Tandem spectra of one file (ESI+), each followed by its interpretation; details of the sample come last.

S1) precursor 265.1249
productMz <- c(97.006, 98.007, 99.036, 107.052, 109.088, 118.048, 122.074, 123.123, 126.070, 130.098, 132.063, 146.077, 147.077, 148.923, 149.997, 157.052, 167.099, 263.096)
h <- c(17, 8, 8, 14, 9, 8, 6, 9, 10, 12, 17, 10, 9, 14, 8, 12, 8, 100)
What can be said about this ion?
By mass alone: 132.063 C5H10NO3+, 118.048 C4H8NO3+. RT = 3.5 min

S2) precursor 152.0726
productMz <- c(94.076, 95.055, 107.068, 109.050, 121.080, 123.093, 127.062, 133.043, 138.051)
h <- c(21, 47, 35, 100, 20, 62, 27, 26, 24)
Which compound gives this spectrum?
Unknown. RT = 2.0 min

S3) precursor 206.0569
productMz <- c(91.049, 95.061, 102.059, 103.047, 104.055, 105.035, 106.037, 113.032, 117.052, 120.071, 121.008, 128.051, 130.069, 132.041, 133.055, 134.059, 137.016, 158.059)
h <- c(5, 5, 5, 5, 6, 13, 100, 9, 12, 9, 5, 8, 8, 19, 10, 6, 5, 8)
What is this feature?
Ranked ion formulas (unconfirmed): C9H8N3O3+ (score 0.60, explains 54%). If right, neutral C9H7N3O3, [M+H]+. Assuming C9H8N3O3+: assigned ions: 134.059 C8H8NO+, 113.032 C4H5N2O2+, 105.035 C7H5O+. RT = 5.0 min

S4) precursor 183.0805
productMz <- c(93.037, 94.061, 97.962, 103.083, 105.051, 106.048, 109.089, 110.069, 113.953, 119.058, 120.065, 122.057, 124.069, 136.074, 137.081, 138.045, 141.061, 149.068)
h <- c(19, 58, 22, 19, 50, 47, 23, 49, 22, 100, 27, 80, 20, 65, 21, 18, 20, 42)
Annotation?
No annotation. RT = 2.8 min

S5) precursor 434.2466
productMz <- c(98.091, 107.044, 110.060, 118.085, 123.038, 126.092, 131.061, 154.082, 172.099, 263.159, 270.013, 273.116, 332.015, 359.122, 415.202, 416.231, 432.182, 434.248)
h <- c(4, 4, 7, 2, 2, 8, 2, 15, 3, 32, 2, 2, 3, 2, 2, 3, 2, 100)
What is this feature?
By mass alone: 126.092 C7H12NO+, 118.085 C5H12NO2+. RT = 4.2 min

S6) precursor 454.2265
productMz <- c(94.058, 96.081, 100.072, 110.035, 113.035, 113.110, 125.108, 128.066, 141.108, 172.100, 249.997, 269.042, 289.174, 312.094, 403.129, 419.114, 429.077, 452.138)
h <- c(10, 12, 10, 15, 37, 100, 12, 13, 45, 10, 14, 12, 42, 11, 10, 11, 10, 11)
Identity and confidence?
By mass alone: 125.108 C7H13N2+, 96.081 C6H10N+. RT = 4.6 min

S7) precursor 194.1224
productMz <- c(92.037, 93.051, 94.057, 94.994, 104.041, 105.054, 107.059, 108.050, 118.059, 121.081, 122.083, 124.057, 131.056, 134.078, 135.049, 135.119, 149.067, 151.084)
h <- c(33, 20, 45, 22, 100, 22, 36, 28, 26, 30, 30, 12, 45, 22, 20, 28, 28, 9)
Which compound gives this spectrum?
Mass differences fit C3H9N to 135.049. RT = 3.1 min

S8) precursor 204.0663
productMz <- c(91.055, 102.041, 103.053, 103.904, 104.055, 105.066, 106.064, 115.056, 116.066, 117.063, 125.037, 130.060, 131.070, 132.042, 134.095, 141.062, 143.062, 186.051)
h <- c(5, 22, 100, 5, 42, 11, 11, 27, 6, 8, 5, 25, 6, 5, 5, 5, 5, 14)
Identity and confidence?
C11H10NO3+; most likely C11H9NO3 as [M+H]+. No structure assigned. Some main peaks are unassigned, so the spectrum may be mixed. RT = 5.6 min

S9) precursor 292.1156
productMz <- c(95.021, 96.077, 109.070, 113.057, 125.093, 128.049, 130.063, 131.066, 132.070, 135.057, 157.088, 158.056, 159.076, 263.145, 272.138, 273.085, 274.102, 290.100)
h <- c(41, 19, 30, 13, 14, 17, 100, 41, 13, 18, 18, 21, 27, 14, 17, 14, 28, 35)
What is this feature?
Mass differences fit H2O to 274.102, C6H10O5 to 130.063. RT = 2.7 min

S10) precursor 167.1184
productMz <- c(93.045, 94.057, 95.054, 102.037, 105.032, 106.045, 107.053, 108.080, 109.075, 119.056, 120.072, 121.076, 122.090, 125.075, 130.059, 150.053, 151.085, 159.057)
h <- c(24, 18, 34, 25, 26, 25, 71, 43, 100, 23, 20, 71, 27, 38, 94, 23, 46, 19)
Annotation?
Best ion formula, uncertain: C9H15N2O+. Some main peaks are unassigned, so the spectrum may be mixed. RT = 4.1 min

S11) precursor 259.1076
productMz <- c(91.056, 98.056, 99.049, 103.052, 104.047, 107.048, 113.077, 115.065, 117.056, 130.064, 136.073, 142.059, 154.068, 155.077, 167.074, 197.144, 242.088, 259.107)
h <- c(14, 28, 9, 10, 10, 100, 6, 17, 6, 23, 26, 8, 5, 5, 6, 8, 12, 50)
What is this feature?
C14H15N2O3+; most likely C14H14N2O3 as [M+H]+. No structure assigned. (p = 0.83). RT = 5.5 min.
Annotated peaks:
259.107: C14H15N2O3+ precursor
130.064: C9H8N+ (C5H7NO3 lost)
107.048: C7H7O+ (C7H8N2O2 lost)

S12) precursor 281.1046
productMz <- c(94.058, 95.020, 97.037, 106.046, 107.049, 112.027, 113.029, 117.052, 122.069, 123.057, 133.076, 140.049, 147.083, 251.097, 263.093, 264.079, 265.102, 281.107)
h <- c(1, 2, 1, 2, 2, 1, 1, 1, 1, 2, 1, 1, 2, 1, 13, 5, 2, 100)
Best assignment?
Ranked ion formulas (unconfirmed): C10H18N4NaO2S+ (score 0.22, explains 83%); C12H17N4O2S+ (score 0.16, explains 78%). Mass differences fit H2O to 263.093. By mass alone: 117.052 C5H9O3+. RT = 5.4 min

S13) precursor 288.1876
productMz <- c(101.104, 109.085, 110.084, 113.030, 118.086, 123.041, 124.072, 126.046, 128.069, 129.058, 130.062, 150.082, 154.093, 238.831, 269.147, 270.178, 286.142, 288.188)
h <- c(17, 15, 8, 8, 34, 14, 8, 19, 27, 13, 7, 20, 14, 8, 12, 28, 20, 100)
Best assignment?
Mass differences fit H2O to 270.178. By mass alone: 118.086 C5H12NO2+. RT = 2.2 min

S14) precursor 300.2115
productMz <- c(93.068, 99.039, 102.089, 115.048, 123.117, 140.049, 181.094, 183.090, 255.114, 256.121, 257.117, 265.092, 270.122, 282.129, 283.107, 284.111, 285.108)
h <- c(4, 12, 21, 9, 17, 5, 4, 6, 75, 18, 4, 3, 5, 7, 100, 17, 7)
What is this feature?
By mass alone: 123.117 C9H15+. RT = 6.3 min

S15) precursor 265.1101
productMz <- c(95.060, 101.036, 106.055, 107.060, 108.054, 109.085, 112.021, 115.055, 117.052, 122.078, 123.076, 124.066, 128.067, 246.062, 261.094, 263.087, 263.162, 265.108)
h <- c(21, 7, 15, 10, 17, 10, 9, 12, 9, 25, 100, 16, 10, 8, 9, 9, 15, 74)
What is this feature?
By mass alone: 117.052 C5H9O3+. RT = 5.0 min

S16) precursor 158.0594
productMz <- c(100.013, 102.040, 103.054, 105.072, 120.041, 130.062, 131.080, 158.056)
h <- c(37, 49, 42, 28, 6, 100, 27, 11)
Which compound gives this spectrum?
Best ion formula, uncertain: C10H8NO+. RT = 6.6 min

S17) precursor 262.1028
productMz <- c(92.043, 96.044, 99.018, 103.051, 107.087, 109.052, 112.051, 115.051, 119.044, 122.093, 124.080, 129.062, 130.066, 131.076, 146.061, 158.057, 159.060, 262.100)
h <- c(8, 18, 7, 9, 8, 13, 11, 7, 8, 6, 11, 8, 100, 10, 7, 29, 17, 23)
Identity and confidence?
Ranked ion formulas (unconfirmed): C9H16N3O6+ (score 0.13, explains 62%). By mass alone: 107.087 C8H11+. RT = 2.9 min

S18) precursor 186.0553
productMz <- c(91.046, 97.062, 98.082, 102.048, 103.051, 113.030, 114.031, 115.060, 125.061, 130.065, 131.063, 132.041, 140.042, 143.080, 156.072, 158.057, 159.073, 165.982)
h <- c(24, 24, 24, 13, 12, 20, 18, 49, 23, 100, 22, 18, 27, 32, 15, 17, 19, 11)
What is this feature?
Ion formula C11H8NO2+; adduct and structure open. Another ion of the same compound would help confirm this. Some main peaks are unassigned, so the spectrum may be mixed. RT = 5.6 min

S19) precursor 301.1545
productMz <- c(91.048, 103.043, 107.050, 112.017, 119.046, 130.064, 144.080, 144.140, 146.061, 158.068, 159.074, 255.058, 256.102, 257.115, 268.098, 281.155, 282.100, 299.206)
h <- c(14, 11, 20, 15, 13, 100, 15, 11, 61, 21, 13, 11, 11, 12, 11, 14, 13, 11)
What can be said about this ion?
Best ion formula, uncertain: C17H21N2O3+. (p = 0.60). RT = 5.2 min.
Annotated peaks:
257.115: C16H17O3+ (CH4N2 lost)
159.074: C6H11N2O3+ (C11H10 lost)
146.061: C9H8NO+ (C8H13NO2 lost)
144.080: C10H10N+ (C7H11NO3 lost)
130.064: C9H8N+ (C8H13NO3 lost)
119.046: C3H7N2O3+ (C14H14 lost)
107.050: C7H7O+ (C10H14N2O2 lost)
91.048: C2H7N2O2+

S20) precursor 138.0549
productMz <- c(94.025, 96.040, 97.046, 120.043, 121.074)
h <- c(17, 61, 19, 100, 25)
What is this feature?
Ion formula C7H8NO2+; adduct and structure open. RT = 6.1 min

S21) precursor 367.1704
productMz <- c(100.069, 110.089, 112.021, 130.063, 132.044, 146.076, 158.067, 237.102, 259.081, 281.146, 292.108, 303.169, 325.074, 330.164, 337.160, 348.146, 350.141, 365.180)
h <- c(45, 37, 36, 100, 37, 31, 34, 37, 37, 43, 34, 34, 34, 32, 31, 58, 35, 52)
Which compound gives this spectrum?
Mass differences fit NH3 to 350.141, CH2O to 337.160. RT = 5.7 min

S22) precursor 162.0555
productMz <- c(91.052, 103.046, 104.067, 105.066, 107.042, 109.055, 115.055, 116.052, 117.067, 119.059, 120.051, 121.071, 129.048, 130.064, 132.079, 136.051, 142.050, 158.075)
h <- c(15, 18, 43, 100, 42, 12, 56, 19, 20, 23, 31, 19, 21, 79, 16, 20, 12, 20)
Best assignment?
Best ion formula, uncertain: C9H8NO2+. Some main peaks are unassigned, so the spectrum may be mixed. RT = 3.8 min

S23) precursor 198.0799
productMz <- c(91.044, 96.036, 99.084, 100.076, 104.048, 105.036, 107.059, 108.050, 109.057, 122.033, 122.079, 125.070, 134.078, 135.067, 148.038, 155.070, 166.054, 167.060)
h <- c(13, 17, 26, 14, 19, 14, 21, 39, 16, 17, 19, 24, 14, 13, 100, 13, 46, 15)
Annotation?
Mass differences fit CH4O to 166.054. By mass alone: 122.079 C4H12NO3+. RT = 4.2 min

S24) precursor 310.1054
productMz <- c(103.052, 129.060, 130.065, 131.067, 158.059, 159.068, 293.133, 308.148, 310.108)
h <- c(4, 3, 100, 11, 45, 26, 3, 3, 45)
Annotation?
Ranked ion formulas (unconfirmed): C13H16N3O6+ (score 0.26, explains 76%). RT = 5.4 min

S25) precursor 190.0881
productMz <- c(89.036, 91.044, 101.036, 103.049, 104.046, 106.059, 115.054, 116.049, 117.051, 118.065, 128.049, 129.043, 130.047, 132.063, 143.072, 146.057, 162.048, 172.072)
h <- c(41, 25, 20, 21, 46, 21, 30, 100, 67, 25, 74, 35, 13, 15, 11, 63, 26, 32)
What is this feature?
Mass differences fit C2H5NO2 to 115.054. RT = 5.9 min

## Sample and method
Species: Bacteria (unidentified marine isolate)
Acquired on: micrOTOF-Q II
Study design: Marine bacteria isolates were grown in A1 liquid medium and extracted with ethyl acetate for molecular networking. Isolates are annotated with insecticidal and cytotoxic activity and origin.
Insecticidal activity class: C
Material: bacterial culture extract
Medium: A1 liquid medium
Method: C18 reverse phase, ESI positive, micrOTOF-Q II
Extract: ethyl acetate
Title: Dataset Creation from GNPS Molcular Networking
